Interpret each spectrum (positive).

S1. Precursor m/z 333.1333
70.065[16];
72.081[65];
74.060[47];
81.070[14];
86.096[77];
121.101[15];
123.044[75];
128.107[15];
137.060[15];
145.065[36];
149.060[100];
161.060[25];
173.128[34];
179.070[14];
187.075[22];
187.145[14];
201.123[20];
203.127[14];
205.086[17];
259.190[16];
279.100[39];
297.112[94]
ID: Losses from the precursor: 2 H2O to 297.112, 3 H2O to 279.100, C6H10O4 to 187.075. By mass alone: 173.128 C8H17N2O2+, 128.107 C7H14NO+, 123.044 C7H7O2+, 121.101 C9H13+, 86.096 C5H12N+, 81.070 C6H9+, 74.060 C3H8NO+, 72.081 C4H10N+, 70.065 C4H8N+. Often a marker: 86.096 (leucine or isoleucine immonium), 70.065 (proline immonium); isomers are possible. Formula: undetermined. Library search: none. Observed at 3.7 min.

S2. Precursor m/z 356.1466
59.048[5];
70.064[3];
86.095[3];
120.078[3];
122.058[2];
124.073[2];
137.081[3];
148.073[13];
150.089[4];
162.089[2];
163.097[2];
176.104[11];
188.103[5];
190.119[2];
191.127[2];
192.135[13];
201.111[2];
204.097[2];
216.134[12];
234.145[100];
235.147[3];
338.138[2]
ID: Tentative composition C18H23NNaO5+. Another ion of the same compound would help confirm this. Observed at 4.2 min.

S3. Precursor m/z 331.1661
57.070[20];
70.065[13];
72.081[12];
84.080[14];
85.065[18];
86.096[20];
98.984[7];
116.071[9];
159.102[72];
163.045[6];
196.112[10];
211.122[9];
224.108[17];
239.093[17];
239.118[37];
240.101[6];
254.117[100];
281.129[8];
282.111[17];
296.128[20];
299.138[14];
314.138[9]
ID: Losses from the precursor: H2O + NH3 to 296.128. Formula candidates: C18H23N2O4+ (score 0.78, explains 92%). If right, neutral C18H22N2O4, [M+H]+. Under C18H23N2O4+: main product ions: 314.138 C18H20NO4+, 299.138 C17H19N2O3+, 296.128 C18H18NO3+, 282.111 C17H16NO3+, 281.129 C17H17N2O2+, 254.117 C16H16NO2+, 240.101 C15H14NO2+, 239.118 C15H15N2O+, 211.122 C14H15N2+, 196.112 C14H14N+, 159.102 C8H15O3+, 116.071 C5H10NO2+, 86.096 C5H12N+, 85.065 C5H9O+, 84.080 C5H10N+, 72.081 C4H10N+, 70.065 C4H8N+, 57.070 C4H9+. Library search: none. Observed at 3.6 min.

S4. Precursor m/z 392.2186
56.050[3];
69.070[3];
70.065[100] C4H8N+;
84.044[7] C4H6NO+;
84.081[3];
86.096[31] C5H12N+;
102.055[3];
104.053[4];
116.070[7] C5H10NO2+;
120.081[3];
133.031[3];
136.075[11] C8H10NO+;
150.058[7];
183.149[4];
197.128[3];
211.144[7] C11H19N2O2+;
215.138[4];
243.132[3];
249.159[3];
277.154[2];
279.133[36] C14H19N2O4+;
392.219[11] precursor
ID: [M+H]+ of C20H29N3O5; a weak lead is Ile-Pro-Tyr, CCC(C)C(N)C(=O)N1CCCC1C(=O)NC(Cc1ccc(O)cc1)C(=O)O or something close to it. Observed at 3.6 min.
Chance of each structure for C20H29N3O5 [M+H]+: Ile-Pro-Tyr, CCC(C)C(N)C(=O)N1CCCC1C(=O)NC(Cc1ccc(O)cc1)C(=O)O 29%; Leu-Pro-Tyr, CC(C)CC(N)C(=O)N1CCCC1C(=O)NC(Cc1ccc(O)cc1)C(=O)O 15%; other 56%

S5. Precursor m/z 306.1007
55.018[6] C3H3O+;
55.054[7] C4H7+;
72.081[8] C4H10N+;
79.054[13] C6H7+;
86.096[7] C5H12N+;
91.054[6] C7H7+;
93.070[9] C7H9+;
107.085[8] C8H11+;
108.020[7];
109.028[16] C6H5O2+;
117.070[13] C9H9+;
121.028[21] C7H5O2+;
125.023[25] C6H5O3+;
135.081[46] C9H11O+;
137.096[7] C9H13O+;
138.091[9] C8H12NO+;
163.075[100] C10H11O2+;
169.097[11];
181.084[7];
181.098[12];
288.090[63] C12H18NO5S+ loss of H2O;
306.099[6] precursor
ID: C12H20NO6S+; most likely C12H19NO6S as [M+H]+. No structure assigned. Observed at 3.7 min.

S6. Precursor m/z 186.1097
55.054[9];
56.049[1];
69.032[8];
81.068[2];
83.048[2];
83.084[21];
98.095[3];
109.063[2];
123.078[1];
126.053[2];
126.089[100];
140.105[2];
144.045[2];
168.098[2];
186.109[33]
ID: Losses from the precursor: C2H4O2 to 126.089. Formula candidates: C7H17NNaO3+ (score 0.09, explains 57%). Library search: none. Observed at 4.1 min.

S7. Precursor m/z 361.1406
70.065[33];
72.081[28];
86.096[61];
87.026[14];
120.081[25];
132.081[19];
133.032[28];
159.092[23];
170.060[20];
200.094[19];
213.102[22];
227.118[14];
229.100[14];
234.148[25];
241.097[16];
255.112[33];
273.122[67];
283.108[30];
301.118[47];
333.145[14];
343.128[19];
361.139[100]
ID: Losses from the precursor: CO to 333.145. By mass alone: 159.092 C10H11N2+, 132.081 C9H10N+, 120.081 C8H10N+, 86.096 C5H12N+, 72.081 C4H10N+, 70.065 C4H8N+. Often a marker: 159.092 (tryptophan immonium), 120.081 (phenylalanine immonium), 86.096 (leucine or isoleucine immonium); isomers are possible. Formula candidates: C18H21N2O6+ (score 0.39, explains 91%). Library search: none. Observed at 4.0 min.

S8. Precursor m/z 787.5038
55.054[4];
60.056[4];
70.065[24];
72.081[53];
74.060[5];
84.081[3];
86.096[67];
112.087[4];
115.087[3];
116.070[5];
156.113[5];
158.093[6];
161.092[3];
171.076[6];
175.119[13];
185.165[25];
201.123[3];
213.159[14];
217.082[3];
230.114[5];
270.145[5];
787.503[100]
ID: By mass alone: 171.076 C7H11N2O3+, 156.113 C7H14N3O+, 116.070 C5H10NO2+, 86.096 C5H12N+, 84.081 C5H10N+, 74.060 C3H8NO+, 72.081 C4H10N+, 70.065 C4H8N+, 55.054 C4H7+. Often a marker: 86.096 (leucine or isoleucine immonium), 70.065 (proline immonium); isomers are possible. Formula: undetermined. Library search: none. Observed at 3.8 min.

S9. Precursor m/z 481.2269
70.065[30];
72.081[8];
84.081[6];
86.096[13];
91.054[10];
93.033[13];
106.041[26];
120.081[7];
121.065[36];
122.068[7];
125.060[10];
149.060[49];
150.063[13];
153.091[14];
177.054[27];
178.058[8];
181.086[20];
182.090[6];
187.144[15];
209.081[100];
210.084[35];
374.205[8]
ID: Composition C24H34NO9+; not identified further. What was isolated is the M+1 isotope of that ion. Observed at 3.9 min.

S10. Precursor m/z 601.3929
69.070[3];
70.065[22] C4H8N+;
72.081[11] C4H10N+;
84.081[22] C5H10N+;
86.096[100] C5H12N+;
110.071[6] C5H8N3+;
120.081[10] C8H10N+;
129.102[9] C6H13N2O+;
130.086[10] C6H12NO2+;
136.076[7] C8H10NO+;
141.102[6] C7H13N2O+;
147.113[10] C6H15N2O2+;
156.102[4] C8H14NO2+;
199.181[3];
201.055[10] C12H9O3+;
201.123[44] C9H17N2O3+;
229.119[18];
260.197[7] C12H26N3O3+;
342.203[9] C16H28N3O5+;
455.284[4] C17H39N6O8+;
517.196[5];
601.392[63] precursor
ID: [M+H]+ of C28H52N6O8; a weak lead is CC(C)CC(N)C(=O)NC(CC(C)C)C(=O)NC(CC(=O)O)C(=O)NC(CC(C)C)C(=O)NC(CCCCN)C(=O)O or something close to it. Observed at 4.0 min.

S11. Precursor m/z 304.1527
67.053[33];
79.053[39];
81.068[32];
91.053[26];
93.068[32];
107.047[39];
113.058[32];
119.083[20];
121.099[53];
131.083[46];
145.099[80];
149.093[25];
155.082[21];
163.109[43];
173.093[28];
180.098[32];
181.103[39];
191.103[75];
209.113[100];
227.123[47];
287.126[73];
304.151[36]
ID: Losses from the precursor: NH3 to 287.126. Formula: undetermined. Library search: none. Observed at 4.3 min.

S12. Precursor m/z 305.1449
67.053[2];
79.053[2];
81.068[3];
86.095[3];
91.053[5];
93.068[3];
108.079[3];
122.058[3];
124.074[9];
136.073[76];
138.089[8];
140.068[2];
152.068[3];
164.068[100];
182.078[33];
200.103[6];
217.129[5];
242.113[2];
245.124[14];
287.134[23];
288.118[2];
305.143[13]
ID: Losses from the precursor: H2O to 287.134, C2H4O2 to 245.124. Formula candidates: C11H21N4O6+ (score 0.82, explains 74%). If right, neutral C11H20N4O6, [M+H]+. Under C11H21N4O6+: fragments: 287.134 C11H19N4O5+, 245.124 C9H17N4O4+, 217.129 C8H17N4O3+, 200.103 C8H14N3O3+. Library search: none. Observed at 4.1 min.

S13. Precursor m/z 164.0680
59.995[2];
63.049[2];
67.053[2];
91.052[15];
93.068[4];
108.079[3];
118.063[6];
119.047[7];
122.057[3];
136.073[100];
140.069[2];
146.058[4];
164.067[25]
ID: Losses from the precursor: CO to 136.073. Formula candidates: C7H11NNaO2+ (score 0.17, explains 69%). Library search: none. Observed at 4.2 min.

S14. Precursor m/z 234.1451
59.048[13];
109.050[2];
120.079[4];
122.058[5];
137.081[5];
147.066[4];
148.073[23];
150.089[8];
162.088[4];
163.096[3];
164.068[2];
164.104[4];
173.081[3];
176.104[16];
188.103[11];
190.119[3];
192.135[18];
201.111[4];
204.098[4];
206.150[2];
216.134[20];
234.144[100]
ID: Losses from the precursor: H2O to 216.134, CO to 206.150, C2H2O to 192.135, C2H6O to 188.103. Formula candidates: C9H20N3O4+ (score 0.88, explains 93%). If right, neutral C9H19N3O4, [M+H]+. Under C9H20N3O4+: fragments: 216.134 C9H18N3O3+, 206.150 C8H20N3O3+, 204.098 C7H14N3O4+, 192.135 C7H18N3O3+, 190.119 C7H16N3O3+, 188.103 C7H14N3O3+, 173.081 C8H13O4+, 163.096 C7H15O4+, 162.088 C5H12N3O3+, 147.066 C6H11O4+, 137.081 C5H13O4+, 109.050 C3H9O4+, 59.048 C3H7O+. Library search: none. Observed at 4.2 min.

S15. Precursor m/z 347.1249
67.054[7] C5H7+;
70.065[7] C4H8N+;
72.081[9] C4H10N+;
86.096[18] C5H12N+;
92.049[11] C6H6N+;
120.044[6] C7H6NO+;
120.081[8] C8H10N+;
133.032[11];
138.055[12] C7H8NO2+;
164.071[7] C9H10NO2+;
166.050[9] C8H8NO3+;
198.092[7] C13H12NO+;
213.102[7] C13H13N2O+;
226.087[17];
241.097[29] C14H13N2O2+;
259.107[7] C14H15N2O3+ loss of C3H4O3;
269.091[10] C15H13N2O3+ loss of C2H6O3;
287.103[16] C15H15N2O4+ loss of C2H4O2;
301.118[17] C16H17N2O4+ loss of CH2O2;
319.130[6] C16H19N2O5+ loss of CO;
329.113[6] C17H17N2O5+ loss of H2O;
347.124[100] precursor
ID: Tentative composition C17H19N2O6+. A better scan would help confirm this. Observed at 3.8 min.

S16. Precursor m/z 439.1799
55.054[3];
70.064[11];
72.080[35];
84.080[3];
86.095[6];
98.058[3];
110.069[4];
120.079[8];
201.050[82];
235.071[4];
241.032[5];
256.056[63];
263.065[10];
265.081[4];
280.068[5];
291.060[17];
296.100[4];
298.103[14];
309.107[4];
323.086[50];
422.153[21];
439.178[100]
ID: Losses from the precursor: NH3 to 422.153. Formula candidates: C17H28N4NaO8+ (score 0.22, explains 72%). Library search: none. Observed at 4.0 min.

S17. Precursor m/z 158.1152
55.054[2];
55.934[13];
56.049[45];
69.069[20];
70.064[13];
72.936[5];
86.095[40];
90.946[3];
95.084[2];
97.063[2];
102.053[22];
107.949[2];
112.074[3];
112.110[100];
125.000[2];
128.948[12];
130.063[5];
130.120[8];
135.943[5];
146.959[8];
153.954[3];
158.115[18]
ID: Losses from the precursor: CH2O2 to 112.110, C4H8 to 102.053. By mass alone: 56.049 C3H6N+. Formula: undetermined. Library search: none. Observed at 4.1 min.

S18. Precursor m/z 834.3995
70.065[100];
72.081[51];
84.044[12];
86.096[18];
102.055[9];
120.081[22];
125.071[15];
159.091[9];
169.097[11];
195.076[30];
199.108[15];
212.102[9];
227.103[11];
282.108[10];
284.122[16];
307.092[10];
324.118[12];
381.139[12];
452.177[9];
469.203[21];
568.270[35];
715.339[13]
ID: By mass alone: 169.097 C8H13N2O2+, 159.091 C10H11N2+, 125.071 C6H9N2O+, 120.081 C8H10N+, 102.055 C4H8NO2+, 86.096 C5H12N+, 84.044 C4H6NO+, 72.081 C4H10N+, 70.065 C4H8N+. Often a marker: 120.081 (phenylalanine immonium), 86.096 (leucine or isoleucine immonium), 70.065 (proline immonium); isomers are possible. Formula: undetermined. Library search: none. Observed at 3.9 min.

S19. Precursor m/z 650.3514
56.050[10] C3H6N+;
70.065[33] C4H8N+;
72.081[20] C4H10N+;
83.060[32] C4H7N2+;
84.044[43] C4H6NO+;
84.081[78] C5H10N+;
86.096[47] C5H12N+;
101.071[11] C4H9N2O+;
120.081[86] C8H10N+;
129.066[17] C5H9N2O2+;
129.102[32] C6H13N2O+;
130.086[32] C6H12NO2+;
147.113[26] C6H15N2O2+;
152.107[10] C9H14NO+;
196.144[28] C10H18N3O+;
197.128[25] C10H17N2O2+;
225.124[10] C11H17N2O3+;
294.181[17] C15H24N3O3+;
339.166[9];
632.339[23] C30H46N7O8+ loss of H2O;
633.325[34] C30H45N6O9+ loss of NH3;
650.350[100] precursor
ID: C30H48N7O9+; most likely C30H47N7O9 as [M+H]+. No structure assigned. Observed at 3.6 min.
Chance of each structure for C30H47N7O9 [M+H]+: CC(C)CC(NC(=O)C(CC(=O)O)NC(=O)C(Cc1ccccc1)NC(=O)C(N)CCC(N)=O)C(=O)NC(CCCCN)C(=O)O (in silico) 9%; CC(C)CC(NC(=O)C(Cc1ccccc1)NC(=O)CNC(=O)CNC(=O)C(N)CCC(=O)O)C(=O)NC(CCCCN)C(=O)O 5%; other 86%

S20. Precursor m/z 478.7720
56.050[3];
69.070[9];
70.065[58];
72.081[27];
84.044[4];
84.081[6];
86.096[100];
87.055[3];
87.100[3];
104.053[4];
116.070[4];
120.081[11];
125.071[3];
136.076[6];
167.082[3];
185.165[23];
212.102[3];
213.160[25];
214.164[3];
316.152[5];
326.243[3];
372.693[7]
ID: By mass alone: 136.076 C8H10NO+, 120.081 C8H10N+, 86.096 C5H12N+, 84.081 C5H10N+, 72.081 C4H10N+, 70.065 C4H8N+, 69.070 C5H9+. Often a marker: 70.065 (proline immonium); isomers are possible. Formula: undetermined. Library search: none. Observed at 4.0 min.

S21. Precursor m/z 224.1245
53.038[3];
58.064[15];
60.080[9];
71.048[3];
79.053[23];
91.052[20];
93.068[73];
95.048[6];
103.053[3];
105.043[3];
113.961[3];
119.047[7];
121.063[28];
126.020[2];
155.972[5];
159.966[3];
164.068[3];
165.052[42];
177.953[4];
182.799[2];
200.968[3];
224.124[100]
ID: Losses from the precursor: C3H9N to 165.052. By mass alone: 58.064 C3H8N+. Formula: undetermined. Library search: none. Observed at 4.2 min.

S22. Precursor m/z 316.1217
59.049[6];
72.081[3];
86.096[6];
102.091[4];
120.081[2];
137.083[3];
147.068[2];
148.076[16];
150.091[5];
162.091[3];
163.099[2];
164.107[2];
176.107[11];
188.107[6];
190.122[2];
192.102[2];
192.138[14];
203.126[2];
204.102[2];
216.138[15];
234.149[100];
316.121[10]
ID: Formula candidates: C14H22NO5S+ (score 0.83, explains 97%). If right, neutral C14H21NO5S, [M+H]+. Under C14H22NO5S+: peaks explained: 234.149 C14H20NO2+, 216.138 C14H18NO+, 192.138 C12H18NO+, 188.107 C12H14NO+, 176.107 C11H14NO+, 150.091 C9H12NO+, 148.076 C9H10NO+, 86.096 C5H12N+, 59.049 C3H7O+. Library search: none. Observed at 3.9 min.

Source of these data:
Organism or sample type: Mus musculus
Mass spectrometer: Q Exactive
Title: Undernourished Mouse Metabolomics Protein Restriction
